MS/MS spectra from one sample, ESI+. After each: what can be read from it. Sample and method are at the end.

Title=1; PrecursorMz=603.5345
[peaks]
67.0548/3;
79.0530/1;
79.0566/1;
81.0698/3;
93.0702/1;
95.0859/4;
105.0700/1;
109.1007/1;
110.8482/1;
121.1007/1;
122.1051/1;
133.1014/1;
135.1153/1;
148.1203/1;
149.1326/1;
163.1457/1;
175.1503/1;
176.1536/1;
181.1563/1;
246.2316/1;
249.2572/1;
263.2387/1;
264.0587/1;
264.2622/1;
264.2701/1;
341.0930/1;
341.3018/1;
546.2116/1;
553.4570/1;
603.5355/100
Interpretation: Tentative composition C39H71O4+. It comes off at 781 s. CE 15.
Peak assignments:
  m/z 603.5355 precursor
  m/z 341.3018 C21H41O3+
  m/z 263.2387 C18H31O+
  m/z 249.2572 C18H33+
  m/z 181.1563 C12H21O+
  m/z 163.1457 C12H19+
  m/z 149.1326 C11H17+
  m/z 135.1153 C10H15+
  m/z 133.1014 C10H13+
  m/z 121.1007 C9H13+
  m/z 109.1007 C8H13+
  m/z 105.0700 C8H9+
  m/z 95.0859 C7H11+
  m/z 93.0702 C7H9+
  m/z 81.0698 C6H9+
  m/z 79.0530 C6H7+
  m/z 67.0548 C5H7+

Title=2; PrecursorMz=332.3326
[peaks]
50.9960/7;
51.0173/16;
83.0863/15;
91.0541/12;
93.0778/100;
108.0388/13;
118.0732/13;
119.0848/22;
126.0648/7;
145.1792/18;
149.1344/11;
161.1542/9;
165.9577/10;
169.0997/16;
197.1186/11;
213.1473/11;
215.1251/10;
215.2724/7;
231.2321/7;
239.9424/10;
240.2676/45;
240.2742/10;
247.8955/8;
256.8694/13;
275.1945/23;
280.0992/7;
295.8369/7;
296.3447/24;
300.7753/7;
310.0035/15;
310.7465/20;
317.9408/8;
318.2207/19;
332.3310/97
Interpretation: Tentative composition C23H42N+. A better scan would help confirm this. Some main peaks are unassigned, so the spectrum may be mixed. It comes off at 771 s. CE 15.

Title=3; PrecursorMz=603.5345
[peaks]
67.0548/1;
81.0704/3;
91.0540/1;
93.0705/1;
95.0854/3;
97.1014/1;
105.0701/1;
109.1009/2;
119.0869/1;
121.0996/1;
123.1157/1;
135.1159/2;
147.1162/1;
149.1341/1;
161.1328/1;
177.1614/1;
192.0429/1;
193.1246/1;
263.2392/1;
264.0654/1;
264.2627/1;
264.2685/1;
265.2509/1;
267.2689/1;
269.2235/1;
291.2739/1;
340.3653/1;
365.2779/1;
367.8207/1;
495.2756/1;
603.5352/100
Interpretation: Tentative composition C39H71O4+. It comes off at 781 s. CE 15.
Peak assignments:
  m/z 603.5352 precursor
  m/z 269.2235 C20H29+
  m/z 267.2689 C18H35O+
  m/z 265.2509 C18H33O+
  m/z 177.1614 C13H21+
  m/z 161.1328 C12H17+
  m/z 147.1162 C11H15+
  m/z 135.1159 C10H15+
  m/z 123.1157 C9H15+
  m/z 121.0996 C9H13+
  m/z 119.0869 C9H11+
  m/z 109.1009 C8H13+
  m/z 105.0701 C8H9+
  m/z 97.1014 C7H13+
  m/z 95.0854 C7H11+
  m/z 93.0705 C7H9+
  m/z 91.0540 C7H7+
  m/z 81.0704 C6H9+
  m/z 67.0548 C5H7+

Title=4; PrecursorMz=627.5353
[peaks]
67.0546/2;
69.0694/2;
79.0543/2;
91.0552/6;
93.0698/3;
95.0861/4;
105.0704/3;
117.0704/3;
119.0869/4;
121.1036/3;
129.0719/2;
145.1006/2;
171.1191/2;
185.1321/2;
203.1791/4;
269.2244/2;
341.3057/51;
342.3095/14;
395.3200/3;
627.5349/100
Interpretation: Tentative composition C41H71O4+. It comes off at 778 s. CE 15.
Peak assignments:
  m/z 627.5349 precursor
  m/z 341.3057 C21H41O3+
  m/z 203.1791 C15H23+
  m/z 119.0869 C9H11+
  m/z 117.0704 C9H9+
  m/z 105.0704 C8H9+
  m/z 95.0861 C7H11+
  m/z 93.0698 C7H9+
  m/z 91.0552 C7H7+
  m/z 79.0543 C6H7+
  m/z 69.0694 C5H9+
  m/z 67.0546 C5H7+

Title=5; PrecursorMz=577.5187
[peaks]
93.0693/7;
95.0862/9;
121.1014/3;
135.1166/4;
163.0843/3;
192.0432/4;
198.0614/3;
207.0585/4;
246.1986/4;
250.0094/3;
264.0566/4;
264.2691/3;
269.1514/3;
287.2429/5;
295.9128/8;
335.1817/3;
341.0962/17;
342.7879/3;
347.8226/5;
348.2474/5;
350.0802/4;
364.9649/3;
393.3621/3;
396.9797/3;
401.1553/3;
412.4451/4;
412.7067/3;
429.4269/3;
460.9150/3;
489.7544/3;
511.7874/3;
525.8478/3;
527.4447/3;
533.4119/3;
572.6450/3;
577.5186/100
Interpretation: Tentative composition C37H69O4+. A better scan would help confirm this. It comes off at 774 s. CE 15.

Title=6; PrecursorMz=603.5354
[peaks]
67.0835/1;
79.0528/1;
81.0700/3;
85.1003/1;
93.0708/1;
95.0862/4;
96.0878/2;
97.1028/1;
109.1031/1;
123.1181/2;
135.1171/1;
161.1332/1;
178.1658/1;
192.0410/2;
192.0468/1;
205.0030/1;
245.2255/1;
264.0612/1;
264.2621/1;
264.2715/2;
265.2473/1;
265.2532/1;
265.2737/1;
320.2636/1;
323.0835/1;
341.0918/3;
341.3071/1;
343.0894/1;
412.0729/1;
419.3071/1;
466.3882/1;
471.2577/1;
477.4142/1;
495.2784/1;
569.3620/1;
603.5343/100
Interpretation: Tentative composition C39H71O4+. A better scan would help confirm this. It comes off at 771 s. CE 15.

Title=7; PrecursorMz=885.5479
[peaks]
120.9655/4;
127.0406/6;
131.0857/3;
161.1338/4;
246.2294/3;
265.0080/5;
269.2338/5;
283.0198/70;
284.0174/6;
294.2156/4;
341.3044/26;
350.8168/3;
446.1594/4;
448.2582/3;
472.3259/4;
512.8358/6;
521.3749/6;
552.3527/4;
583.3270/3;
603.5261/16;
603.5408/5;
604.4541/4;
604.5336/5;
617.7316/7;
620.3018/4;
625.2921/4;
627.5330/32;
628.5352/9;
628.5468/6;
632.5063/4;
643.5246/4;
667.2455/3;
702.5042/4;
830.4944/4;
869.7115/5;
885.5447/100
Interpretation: Tentative composition C45H83NaO13P+. It comes off at 780 s. CE 15.
Peak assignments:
  m/z 885.5447 precursor
  m/z 341.3044 C21H41O3+
  m/z 131.0857 C10H11+

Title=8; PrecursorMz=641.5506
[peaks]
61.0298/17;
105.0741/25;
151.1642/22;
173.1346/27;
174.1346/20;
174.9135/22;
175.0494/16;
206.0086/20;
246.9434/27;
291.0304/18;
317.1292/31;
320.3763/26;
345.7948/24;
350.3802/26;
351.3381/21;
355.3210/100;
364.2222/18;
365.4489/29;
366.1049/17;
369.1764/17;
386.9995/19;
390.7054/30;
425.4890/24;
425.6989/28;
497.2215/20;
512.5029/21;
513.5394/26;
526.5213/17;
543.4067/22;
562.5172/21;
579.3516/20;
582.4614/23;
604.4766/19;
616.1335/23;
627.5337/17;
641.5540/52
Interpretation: Neutral losses: C5H7NO3 to 512.5029. It comes off at 776 s. CE 15.

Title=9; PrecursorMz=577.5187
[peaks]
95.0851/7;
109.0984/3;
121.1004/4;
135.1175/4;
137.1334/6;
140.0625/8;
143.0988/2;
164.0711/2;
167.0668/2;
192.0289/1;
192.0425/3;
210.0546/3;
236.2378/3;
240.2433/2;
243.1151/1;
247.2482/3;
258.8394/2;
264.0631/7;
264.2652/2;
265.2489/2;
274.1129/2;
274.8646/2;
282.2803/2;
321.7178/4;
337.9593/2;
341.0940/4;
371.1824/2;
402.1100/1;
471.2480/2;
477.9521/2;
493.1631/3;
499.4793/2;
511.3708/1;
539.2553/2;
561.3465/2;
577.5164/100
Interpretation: Tentative composition C37H69O4+. It comes off at 775 s. CE 15.

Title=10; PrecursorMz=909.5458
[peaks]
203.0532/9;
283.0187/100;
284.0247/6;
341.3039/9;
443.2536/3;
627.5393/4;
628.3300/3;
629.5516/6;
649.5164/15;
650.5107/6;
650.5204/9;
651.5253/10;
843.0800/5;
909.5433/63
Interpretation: A weak lead: PI 38:4, C47H83O13P, [M+Na]+. A better scan would help confirm this. It comes off at 779 s. CE 15.
Peak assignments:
  m/z 909.5433 precursor
  m/z 341.3039 C21H41O3+

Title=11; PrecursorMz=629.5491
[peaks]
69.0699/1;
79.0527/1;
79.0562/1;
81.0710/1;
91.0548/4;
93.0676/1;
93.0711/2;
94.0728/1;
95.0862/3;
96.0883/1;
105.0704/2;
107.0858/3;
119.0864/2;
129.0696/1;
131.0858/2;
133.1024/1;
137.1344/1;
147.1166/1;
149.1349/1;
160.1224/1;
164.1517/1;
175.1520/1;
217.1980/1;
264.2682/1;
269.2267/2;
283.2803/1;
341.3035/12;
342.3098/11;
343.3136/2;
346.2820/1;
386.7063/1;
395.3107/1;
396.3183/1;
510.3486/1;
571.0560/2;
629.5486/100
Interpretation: Ranked ion formulas (unconfirmed): C41H73O4+ (score 0.56, explains 76%). Top candidate: [M+H]+ of C41H72O4. If C41H73O4+: fragment formulas: 395.3107 C24H43O4+, 341.3035 C21H41O3+, 269.2267 C20H29+, 147.1166 C11H15+, 133.1024 C10H13+, 131.0858 C10H11+, 129.0696 C10H9+, 119.0864 C9H11+, 107.0858 C8H11+, 105.0704 C8H9+, 95.0862 C7H11+, 93.0711 C7H9+, 91.0548 C7H7+, 81.0710 C6H9+, 79.0527 C6H7+, 69.0699 C5H9+. It comes off at 771 s. CE 15.

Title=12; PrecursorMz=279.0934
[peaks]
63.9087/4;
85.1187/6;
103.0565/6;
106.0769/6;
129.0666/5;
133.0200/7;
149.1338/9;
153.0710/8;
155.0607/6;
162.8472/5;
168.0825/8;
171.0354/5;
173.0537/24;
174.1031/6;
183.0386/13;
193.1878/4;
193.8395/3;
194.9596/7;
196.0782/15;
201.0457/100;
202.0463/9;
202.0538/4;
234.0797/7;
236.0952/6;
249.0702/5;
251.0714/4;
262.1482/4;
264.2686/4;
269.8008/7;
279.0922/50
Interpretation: Tentatively Triphenylphosphine oxide, O=P(c1ccccc1)(c1ccccc1)c1ccccc1 (C18H15OP, [M+H]+). It comes off at 772 s. CE 15.
Ranked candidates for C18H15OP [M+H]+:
  Triphenylphosphine oxide, O=P(c1ccccc1)(c1ccccc1)c1ccccc1: 0.62
  none of these: 0.38
Peak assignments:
  m/z 279.0922 precursor
  m/z 201.0457 C12H10OP+

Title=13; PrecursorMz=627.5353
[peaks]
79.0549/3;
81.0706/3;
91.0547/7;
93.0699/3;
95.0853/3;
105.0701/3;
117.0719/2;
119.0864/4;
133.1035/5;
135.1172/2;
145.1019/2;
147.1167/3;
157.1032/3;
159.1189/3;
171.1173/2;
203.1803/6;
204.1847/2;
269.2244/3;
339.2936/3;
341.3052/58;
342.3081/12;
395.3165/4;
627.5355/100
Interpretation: Tentative composition C41H71O4+. It comes off at 778 s. CE 15.
Peak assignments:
  m/z 627.5355 precursor
  m/z 395.3165 C24H43O4+
  m/z 341.3052 C21H41O3+
  m/z 269.2244 C20H29+
  m/z 203.1803 C15H23+
  m/z 147.1167 C11H15+
  m/z 119.0864 C9H11+
  m/z 105.0701 C8H9+
  m/z 95.0853 C7H11+
  m/z 93.0699 C7H9+
  m/z 91.0547 C7H7+
  m/z 81.0706 C6H9+
  m/z 79.0549 C6H7+

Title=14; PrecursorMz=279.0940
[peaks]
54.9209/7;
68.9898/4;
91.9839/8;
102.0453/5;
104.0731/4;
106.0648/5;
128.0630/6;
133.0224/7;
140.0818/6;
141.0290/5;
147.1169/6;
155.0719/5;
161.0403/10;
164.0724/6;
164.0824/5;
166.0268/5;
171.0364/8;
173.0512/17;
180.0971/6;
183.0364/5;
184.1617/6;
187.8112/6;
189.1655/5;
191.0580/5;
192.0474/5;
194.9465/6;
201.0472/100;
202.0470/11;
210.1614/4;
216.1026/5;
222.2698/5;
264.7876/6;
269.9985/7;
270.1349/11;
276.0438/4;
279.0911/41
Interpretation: Tentatively Triphenylphosphine oxide, O=P(c1ccccc1)(c1ccccc1)c1ccccc1 (C18H15OP, [M+H]+). It comes off at 782 s. CE 15.
Ranked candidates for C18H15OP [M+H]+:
  Triphenylphosphine oxide, O=P(c1ccccc1)(c1ccccc1)c1ccccc1: 0.62
  none of these: 0.38
Peak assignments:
  m/z 279.0911 precursor
  m/z 201.0472 C12H10OP+

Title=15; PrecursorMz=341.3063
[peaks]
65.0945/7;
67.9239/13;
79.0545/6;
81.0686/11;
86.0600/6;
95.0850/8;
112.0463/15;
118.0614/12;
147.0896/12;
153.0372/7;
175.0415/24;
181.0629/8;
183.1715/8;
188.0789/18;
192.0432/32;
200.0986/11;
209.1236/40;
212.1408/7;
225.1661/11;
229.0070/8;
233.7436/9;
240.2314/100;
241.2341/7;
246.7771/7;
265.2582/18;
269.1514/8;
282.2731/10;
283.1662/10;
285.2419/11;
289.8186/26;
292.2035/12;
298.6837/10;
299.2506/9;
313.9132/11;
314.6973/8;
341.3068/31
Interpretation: Tentative composition C21H41O3+. May be an in-source fragment. Some main peaks are unassigned, so the spectrum may be mixed. It comes off at 782 s. CE 15.

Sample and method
Mass spectrometer: Waters SYNAPT G2-S
